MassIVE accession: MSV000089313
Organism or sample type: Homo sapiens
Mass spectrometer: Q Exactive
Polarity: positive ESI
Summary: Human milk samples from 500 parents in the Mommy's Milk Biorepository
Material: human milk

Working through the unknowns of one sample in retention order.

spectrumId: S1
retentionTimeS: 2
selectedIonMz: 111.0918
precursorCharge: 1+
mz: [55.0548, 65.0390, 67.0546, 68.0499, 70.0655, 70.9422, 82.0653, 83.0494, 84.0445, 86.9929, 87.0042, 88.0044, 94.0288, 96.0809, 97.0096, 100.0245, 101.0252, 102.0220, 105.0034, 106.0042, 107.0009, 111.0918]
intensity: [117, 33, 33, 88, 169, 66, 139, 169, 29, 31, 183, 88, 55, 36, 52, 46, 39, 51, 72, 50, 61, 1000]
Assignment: Ion formula probably C6H11N2+.

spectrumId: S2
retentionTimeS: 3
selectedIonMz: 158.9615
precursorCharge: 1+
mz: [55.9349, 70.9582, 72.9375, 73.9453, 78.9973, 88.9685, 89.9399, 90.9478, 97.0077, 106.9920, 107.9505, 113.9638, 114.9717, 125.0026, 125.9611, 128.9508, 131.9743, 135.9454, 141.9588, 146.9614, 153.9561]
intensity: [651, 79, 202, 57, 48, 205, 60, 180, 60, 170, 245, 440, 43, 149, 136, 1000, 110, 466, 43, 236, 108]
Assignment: Likely inorganic or metal-containing ion.

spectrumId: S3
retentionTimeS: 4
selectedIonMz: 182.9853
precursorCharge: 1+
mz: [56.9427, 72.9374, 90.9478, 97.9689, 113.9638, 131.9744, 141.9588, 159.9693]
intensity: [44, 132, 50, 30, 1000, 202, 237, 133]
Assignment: Likely inorganic or metal-containing ion.
